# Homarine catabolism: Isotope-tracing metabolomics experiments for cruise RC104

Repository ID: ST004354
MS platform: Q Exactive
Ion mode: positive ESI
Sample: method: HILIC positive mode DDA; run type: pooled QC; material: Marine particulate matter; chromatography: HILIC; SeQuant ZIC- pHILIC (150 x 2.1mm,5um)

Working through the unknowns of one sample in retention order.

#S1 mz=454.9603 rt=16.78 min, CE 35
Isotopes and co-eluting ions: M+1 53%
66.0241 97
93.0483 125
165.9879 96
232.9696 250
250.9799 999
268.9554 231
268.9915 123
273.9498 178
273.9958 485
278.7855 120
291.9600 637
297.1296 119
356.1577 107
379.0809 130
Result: Reads as inorganic or metal-containing ion. Estimated probability 0.80.

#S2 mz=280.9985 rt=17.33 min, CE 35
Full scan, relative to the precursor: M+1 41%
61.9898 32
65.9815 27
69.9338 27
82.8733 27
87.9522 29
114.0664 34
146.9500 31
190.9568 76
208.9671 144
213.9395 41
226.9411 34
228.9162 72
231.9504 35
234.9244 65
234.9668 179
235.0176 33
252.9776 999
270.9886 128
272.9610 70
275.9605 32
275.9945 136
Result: Reads as inorganic or metal-containing ion. Estimated probability 0.80.

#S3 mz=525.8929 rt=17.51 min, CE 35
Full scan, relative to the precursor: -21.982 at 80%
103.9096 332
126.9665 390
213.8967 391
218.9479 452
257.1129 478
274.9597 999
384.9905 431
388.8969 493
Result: Reads as inorganic or metal-containing ion. Estimated probability 0.65.

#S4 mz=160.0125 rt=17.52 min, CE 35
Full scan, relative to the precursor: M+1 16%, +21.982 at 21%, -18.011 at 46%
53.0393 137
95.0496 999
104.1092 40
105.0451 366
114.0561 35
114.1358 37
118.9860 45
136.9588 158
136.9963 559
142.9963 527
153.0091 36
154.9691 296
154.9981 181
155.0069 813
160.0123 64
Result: Unknown.

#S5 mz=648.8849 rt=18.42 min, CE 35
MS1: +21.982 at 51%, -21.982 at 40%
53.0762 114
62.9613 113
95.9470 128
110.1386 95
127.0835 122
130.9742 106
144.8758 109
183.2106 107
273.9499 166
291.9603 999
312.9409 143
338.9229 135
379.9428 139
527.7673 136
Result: Reads as inorganic or metal-containing ion. Estimated probability 0.65.

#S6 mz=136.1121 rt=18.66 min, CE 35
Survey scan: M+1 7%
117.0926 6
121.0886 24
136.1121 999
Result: Ion formula C9H14N+; adduct and structure open. This scan alone may not settle the call. Estimated probability 0.98.
Fragment ions: m/z 136.1121 precursor; m/z 121.0886 C8H11N+•

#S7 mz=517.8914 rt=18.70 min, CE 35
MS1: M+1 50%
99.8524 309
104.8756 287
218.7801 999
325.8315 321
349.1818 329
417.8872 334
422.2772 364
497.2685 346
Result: Reads as inorganic or metal-containing ion. Estimated probability 0.65.

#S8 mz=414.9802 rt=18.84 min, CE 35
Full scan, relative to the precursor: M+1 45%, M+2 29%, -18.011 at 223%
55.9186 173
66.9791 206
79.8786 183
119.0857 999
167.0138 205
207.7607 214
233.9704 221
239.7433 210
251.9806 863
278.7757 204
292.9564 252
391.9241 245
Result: Reads as inorganic or metal-containing ion. Estimated probability 0.65.

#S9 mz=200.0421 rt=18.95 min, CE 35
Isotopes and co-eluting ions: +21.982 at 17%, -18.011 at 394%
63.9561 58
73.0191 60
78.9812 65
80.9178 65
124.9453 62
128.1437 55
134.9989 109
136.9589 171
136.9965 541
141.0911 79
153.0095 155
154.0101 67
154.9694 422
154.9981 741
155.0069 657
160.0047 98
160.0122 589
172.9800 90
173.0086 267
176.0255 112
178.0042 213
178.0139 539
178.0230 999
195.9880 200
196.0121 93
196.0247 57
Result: No annotation.

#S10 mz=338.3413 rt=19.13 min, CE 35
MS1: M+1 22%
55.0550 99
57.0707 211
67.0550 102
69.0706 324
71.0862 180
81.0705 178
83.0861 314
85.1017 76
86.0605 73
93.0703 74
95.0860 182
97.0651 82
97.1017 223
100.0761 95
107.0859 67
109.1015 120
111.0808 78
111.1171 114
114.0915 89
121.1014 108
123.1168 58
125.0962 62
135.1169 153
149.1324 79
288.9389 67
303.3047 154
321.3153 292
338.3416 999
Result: Likely the lipid FA 22:1 amide (C22H43NO, [M+H]+). Estimated probability 0.85.
Fragment ions: m/z 338.3416 precursor; m/z 321.3153 C22H41O+ (NH3 lost); m/z 303.3047 C22H39+ (H2O + NH3 lost); m/z 149.1324 C11H17+ (C11H27NO lost); m/z 135.1169 C10H15+; m/z 125.0962 C8H13O+; m/z 123.1168 C9H15+; m/z 121.1014 C9H13+; m/z 114.0915 C6H12NO+; m/z 111.1171 C8H15+; m/z 111.0808 C7H11O+; m/z 109.1015 C8H13+; m/z 107.0859 C8H11+; m/z 100.0761 C5H10NO+; m/z 97.1017 C7H13+; m/z 97.0651 C6H9O+; m/z 95.0860 C7H11+; m/z 93.0703 C7H9+; m/z 86.0605 C4H8NO+; m/z 85.1017 C6H13+; m/z 83.0861 C6H11+; m/z 81.0705 C6H9+; m/z 71.0862 C5H11+; m/z 69.0706 C5H9+; m/z 67.0550 C5H7+; m/z 57.0707 C4H9+; m/z 55.0550 C4H7+

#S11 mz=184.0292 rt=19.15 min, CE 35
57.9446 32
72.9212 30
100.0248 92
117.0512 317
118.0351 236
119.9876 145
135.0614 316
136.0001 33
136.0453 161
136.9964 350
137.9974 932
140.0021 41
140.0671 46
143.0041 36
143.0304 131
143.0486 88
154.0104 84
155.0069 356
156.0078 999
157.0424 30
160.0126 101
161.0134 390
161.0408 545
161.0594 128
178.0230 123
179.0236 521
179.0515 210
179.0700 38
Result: Probably not a sample metabolite as such: iron adduct ion, FeC6H12N2O+. Estimated probability 0.80. The spectrum may be mixed.

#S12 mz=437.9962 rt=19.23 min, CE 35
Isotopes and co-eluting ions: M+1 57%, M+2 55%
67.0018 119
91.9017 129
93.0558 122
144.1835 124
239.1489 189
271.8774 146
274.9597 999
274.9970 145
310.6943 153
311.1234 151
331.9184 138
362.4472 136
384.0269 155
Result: Unassigned.

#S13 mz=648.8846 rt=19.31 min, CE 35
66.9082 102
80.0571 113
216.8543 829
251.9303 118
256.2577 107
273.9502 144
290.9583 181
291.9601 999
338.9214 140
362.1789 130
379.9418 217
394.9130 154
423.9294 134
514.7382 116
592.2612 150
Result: Reads as inorganic or metal-containing ion. Estimated probability 0.65.

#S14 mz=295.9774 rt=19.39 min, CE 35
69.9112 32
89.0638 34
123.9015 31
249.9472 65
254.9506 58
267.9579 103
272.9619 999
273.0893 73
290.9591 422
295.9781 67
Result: Reads as inorganic or metal-containing ion. Estimated probability 0.80.

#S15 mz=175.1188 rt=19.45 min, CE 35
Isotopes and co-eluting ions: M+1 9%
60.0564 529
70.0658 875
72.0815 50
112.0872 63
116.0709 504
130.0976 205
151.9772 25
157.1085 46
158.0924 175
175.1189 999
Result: [M+H]+ of C6H14N4O2; best candidate, uncertain: Arginine, NC(N)=NCCCC(N)C(=O)O. Class: Carboxylic acids and derivatives. Estimated probability 0.70.
Possible structures for C6H14N4O2 [M+H]+ (probability): Arginine, NC(N)=NCCCC(N)C(=O)O 0.70; other 0.30
Fragment ions: m/z 175.1189 precursor; m/z 158.0924 C6H12N3O2+ (NH3 lost); m/z 157.1085 C6H13N4O+ (H2O lost); m/z 130.0976 C5H12N3O+ (CH3NO lost); m/z 116.0709 C5H10NO2+ (CH5N3 lost); m/z 112.0872 C5H10N3+ (CH5NO2 lost); m/z 72.0815 C4H10N+ (C2H5N3O2 lost); m/z 70.0658 C4H8N+ (C2H7N3O2 lost)

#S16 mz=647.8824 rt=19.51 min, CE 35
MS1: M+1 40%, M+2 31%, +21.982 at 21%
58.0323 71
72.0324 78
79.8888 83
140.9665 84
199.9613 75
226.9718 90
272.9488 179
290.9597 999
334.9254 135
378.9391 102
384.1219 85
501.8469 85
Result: Reads as inorganic or metal-containing ion. Estimated probability 0.80.

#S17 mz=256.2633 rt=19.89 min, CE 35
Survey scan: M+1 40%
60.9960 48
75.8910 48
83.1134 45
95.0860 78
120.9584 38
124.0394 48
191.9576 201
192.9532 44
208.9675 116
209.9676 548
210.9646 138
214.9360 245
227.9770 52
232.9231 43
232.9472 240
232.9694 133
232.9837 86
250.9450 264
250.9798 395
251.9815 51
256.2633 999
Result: Ion formula probably C16H34NO+. The call may need more than this one scan. Much of the strong signal is not assigned to this ion.

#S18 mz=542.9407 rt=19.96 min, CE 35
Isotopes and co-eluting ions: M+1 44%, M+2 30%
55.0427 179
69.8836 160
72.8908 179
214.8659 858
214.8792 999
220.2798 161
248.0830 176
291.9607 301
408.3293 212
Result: Reads as inorganic or metal-containing ion. Estimated probability 0.65.

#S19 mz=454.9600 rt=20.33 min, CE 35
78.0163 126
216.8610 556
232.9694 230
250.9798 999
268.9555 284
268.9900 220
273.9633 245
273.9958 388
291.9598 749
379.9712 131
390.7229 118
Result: Reads as inorganic or metal-containing ion. Estimated probability 0.80.
